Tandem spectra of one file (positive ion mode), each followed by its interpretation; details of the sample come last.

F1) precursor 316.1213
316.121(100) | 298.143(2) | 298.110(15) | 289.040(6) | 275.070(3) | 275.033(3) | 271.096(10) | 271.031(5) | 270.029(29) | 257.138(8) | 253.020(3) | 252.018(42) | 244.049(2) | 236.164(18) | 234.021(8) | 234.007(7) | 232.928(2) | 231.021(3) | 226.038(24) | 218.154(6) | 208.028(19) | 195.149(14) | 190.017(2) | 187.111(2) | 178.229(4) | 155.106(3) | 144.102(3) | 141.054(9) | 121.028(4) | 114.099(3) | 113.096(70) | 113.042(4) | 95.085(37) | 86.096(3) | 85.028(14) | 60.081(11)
Ion formula probably C14H22NO5S+. This scan alone may not settle the call. Collision energy 25.
Annotated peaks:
  m/z 60.081 C3H10N+
  m/z 85.028 C4H5O2+
  m/z 95.085 C7H11+
  m/z 113.042 C6H9S+
  m/z 113.096 C7H13O+
  m/z 121.028 C7H5O2+
  m/z 141.054 C7H9O3+
  m/z 144.102 C7H14NO2+
  m/z 155.106 C9H15O2+
  m/z 208.028 C6H10NO5S+
  m/z 218.154 C14H20NO+ (H2O4S lost)
  m/z 236.164 C14H22NO2+ (SO3 lost)
  m/z 257.138 C13H21O5+ (CHNS lost)
  m/z 316.121 C14H22NO5S+ (precursor)

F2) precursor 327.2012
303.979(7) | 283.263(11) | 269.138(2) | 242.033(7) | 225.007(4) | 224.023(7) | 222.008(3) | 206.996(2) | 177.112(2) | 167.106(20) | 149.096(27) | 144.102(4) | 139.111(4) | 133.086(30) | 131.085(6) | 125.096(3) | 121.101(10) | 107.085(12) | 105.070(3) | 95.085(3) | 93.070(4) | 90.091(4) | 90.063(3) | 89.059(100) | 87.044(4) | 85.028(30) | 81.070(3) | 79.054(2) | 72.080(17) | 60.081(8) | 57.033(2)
Tentatively heptaethylene glycol, OCCOCCOCCOCCOCCOCCOCCO (C14H30O8, [M+H]+). Collision energy 30.
Annotated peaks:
  m/z 85.028 C4H5O2+
  m/z 87.044 C4H7O2+
  m/z 89.059 C4H9O2+
  m/z 93.070 C7H9+
  m/z 107.085 C8H11+
  m/z 121.101 C9H13+
  m/z 131.085 C10H11+
  m/z 133.086 C6H13O3+
  m/z 139.111 C9H15O+
  m/z 149.096 C10H13O+
  m/z 167.106 C10H15O2+
Possible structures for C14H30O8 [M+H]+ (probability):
  62% heptaethylene glycol, OCCOCCOCCOCCOCCOCCOCCO
  38% not listed

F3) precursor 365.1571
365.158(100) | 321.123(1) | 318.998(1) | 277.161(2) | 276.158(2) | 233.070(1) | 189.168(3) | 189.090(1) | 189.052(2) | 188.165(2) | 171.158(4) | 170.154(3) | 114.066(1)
Ion formula probably C14H30KO8+. This ion alone may not settle the call. Collision energy 20.

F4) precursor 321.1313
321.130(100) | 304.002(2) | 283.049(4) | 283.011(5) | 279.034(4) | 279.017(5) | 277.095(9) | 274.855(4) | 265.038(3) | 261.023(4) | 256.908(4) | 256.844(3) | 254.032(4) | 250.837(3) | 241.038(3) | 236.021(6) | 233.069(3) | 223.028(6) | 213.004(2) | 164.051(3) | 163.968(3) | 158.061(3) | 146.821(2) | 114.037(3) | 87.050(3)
Ion formula probably C12H26KO7+. This ion alone may not settle the call. Collision energy 20.

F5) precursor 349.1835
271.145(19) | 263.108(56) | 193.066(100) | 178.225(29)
The ion is C14H30NaO8+. This ion alone may not settle the call. Some main peaks are unassigned, so the spectrum may be mixed. Collision energy 20.

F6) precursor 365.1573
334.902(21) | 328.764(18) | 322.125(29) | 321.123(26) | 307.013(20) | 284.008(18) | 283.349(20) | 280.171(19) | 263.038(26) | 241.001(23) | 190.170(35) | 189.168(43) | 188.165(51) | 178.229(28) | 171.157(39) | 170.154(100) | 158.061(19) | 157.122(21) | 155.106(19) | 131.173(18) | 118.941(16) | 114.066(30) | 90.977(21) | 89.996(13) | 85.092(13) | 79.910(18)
The ion is C14H30KO8+. This ion alone may not settle the call. Some main peaks are unassigned, so the spectrum may be mixed. Collision energy 20.

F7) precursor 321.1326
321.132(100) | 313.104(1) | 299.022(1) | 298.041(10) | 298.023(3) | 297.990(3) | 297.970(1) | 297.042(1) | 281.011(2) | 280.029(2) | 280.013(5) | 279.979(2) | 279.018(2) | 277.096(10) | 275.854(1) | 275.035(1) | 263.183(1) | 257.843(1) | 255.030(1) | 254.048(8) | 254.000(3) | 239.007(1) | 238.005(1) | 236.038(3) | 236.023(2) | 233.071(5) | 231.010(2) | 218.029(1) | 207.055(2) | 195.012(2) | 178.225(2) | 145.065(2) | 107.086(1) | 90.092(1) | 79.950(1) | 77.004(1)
Fragments with one fitting formula: 107.086 C8H11+, 90.092 C4H12NO+. No confident formula. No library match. Collision energy 20.

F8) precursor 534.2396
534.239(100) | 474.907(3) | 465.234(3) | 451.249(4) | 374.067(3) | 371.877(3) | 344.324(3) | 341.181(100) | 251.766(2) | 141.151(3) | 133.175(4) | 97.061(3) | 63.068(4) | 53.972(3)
Likely formula C20H36O15 ([M+NH4]+, ion C20H40NO15+). Class: Organooxygen compounds. This scan alone may not settle the call. Collision energy 10.
Annotated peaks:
  m/z 341.181 C14H29O9+
  m/z 534.239 C20H40NO15+ (precursor)
Possible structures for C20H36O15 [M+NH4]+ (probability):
  13% O=C(COCCOCCOCCOCCOCCOCCO)OC1OC(C(=O)O)C(O)C(O)C1O (in silico)
  87% not listed

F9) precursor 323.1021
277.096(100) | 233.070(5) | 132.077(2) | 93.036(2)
Precursor loses CH2O2 to 277.096. Tentative formulas, best first: C10H19N4O6S+ (53% of fragment height). Top candidate: [M+H]+ of C10H18N4O6S. Assuming C10H19N4O6S+: fragments: 277.096 C9H17N4O4S+, 233.070 C7H13N4O3S+. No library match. Collision energy 20.

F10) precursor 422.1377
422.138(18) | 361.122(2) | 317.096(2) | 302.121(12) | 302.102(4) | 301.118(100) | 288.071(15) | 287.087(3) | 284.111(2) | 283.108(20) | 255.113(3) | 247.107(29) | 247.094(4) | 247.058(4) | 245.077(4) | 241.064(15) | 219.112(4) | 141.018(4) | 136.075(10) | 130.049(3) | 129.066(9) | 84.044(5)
Likely formula C19H23N3O6S ([M+H]+, ion C19H24N3O6S+). This scan alone may not settle the call. Collision energy 20.
Annotated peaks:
  m/z 84.044 C4H6NO+
  m/z 129.066 C5H9N2O2+
  m/z 136.075 C8H10NO+
  m/z 245.077 C9H13N2O6+
  m/z 247.107 C13H15N2O3+
  m/z 283.108 C16H15N2O3+
  m/z 288.071 C18H12N2S+•
  m/z 301.118 C16H17N2O4+
  m/z 422.138 C19H24N3O6S+ (precursor)

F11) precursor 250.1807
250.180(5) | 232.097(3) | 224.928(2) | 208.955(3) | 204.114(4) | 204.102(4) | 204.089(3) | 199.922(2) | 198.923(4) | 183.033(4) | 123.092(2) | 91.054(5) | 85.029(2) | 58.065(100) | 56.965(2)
Tentatively N,O-Desmethyltramadol, CN(C)CC1CCCCC1(O)c1cccc(O)c1 (C15H23NO2, [M+H]+). Collision energy 30.
Annotated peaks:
  m/z 58.065 C3H8N+
  m/z 91.054 C7H7+
  m/z 250.180 C15H24NO2+ (precursor)
Possible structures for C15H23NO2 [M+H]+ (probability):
  67% N,O-Desmethyltramadol, CN(C)CC1CCCCC1(O)c1cccc(O)c1
  33% not listed

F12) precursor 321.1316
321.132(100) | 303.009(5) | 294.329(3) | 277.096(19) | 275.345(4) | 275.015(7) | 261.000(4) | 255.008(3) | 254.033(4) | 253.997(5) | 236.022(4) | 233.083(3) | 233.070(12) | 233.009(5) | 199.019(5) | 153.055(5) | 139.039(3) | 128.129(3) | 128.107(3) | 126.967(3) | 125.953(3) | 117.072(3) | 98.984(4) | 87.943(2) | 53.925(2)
Ion formula probably C12H26KO7+. This ion alone may not settle the call. Collision energy 20.

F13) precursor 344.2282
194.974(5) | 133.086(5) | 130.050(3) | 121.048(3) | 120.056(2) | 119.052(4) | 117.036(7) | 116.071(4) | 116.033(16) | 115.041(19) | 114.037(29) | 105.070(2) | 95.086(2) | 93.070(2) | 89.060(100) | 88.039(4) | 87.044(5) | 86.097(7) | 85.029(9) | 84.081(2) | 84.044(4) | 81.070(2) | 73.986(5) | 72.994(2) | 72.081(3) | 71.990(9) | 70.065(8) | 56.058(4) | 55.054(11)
Tentatively heptaethylene glycol, OCCOCCOCCOCCOCCOCCOCCO (C14H30O8, [M+NH4]+). Class: Organooxygen compounds. Collision energy 50.
Annotated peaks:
  m/z 55.054 C4H7+
  m/z 85.029 C4H5O2+
  m/z 87.044 C4H7O2+
  m/z 89.060 C4H9O2+
  m/z 133.086 C6H13O3+
Possible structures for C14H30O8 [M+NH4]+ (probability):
  62% heptaethylene glycol, OCCOCCOCCOCCOCCOCCOCCO
  38% not listed

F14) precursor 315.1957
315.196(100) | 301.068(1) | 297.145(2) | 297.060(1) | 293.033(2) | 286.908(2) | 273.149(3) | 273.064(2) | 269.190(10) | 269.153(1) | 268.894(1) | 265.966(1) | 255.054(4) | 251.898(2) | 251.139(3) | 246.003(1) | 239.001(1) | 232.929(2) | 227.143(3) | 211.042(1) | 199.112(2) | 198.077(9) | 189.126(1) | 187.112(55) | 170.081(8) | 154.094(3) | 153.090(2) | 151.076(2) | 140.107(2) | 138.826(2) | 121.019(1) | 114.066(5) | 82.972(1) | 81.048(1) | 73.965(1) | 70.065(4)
[M+H]+ of C20H26O3; probably CC(C)c1ccc2c(c1)C(=O)CC1C(C)(C(=O)O)CCCC21C or a near isomer. Class: Prenol lipids. Collision energy 20.
Annotated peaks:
  m/z 187.112 C13H15O+
  m/z 227.143 C16H19O+ (C4H8O2 lost)
  m/z 269.190 C19H25O+ (CH2O2 lost)
  m/z 273.149 C17H21O3+ (C3H6 lost)
  m/z 315.196 C20H27O3+ (precursor)
Possible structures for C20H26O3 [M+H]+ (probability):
  43% CC(C)c1ccc2c(c1)C(=O)CC1C(C)(C(=O)O)CCCC21C
  4% CCc1c(C)ccc2c1C(=O)CC1C(C)(C(=O)O)CCCC21C
  4% CC(C)c1ccc2c(c1)C(=O)CC1C(C)(OC=O)CCCC21C
  49% not listed

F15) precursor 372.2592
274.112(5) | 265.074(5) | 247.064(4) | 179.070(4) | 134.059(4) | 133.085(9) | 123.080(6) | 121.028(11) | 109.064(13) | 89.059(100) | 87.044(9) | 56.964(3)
Likely formula C16H34O8 ([M+NH4]+, ion C16H38NO8+). Class: Organooxygen compounds. This scan alone may not settle the call. Collision energy 50.
Annotated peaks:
  m/z 87.044 C4H7O2+
  m/z 89.059 C4H9O2+
  m/z 109.064 C7H9O+
  m/z 121.028 C7H5O2+
  m/z 123.080 C8H11O+
  m/z 133.085 C6H13O3+
Possible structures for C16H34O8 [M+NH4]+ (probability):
  29% CCOCCOCCOCCOCCOCCOCCOCCO
  71% not listed

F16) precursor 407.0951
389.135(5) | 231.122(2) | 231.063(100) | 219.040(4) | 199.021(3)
Likely formula C17H20O10 ([M+Na]+, ion C17H20NaO10+). This scan alone may not settle the call. Collision energy 30.
Annotated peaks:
  m/z 231.063 C11H12NaO4+
Possible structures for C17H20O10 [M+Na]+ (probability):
  4% O=C1CCC(Cc2ccc(OC3OC(C(=O)O)C(O)C(O)C3O)c(O)c2)O1
  3% O=C1CCC(Cc2cc(O)cc(OC3OC(C(=O)O)C(O)C(O)C3O)c2)O1
  3% COc1cc(C=CC(C)=O)c(O)cc1OC1OC(C(=O)O)C(O)C(O)C1O
  90% not listed

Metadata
Source given for the study: Homo sapiens
Project: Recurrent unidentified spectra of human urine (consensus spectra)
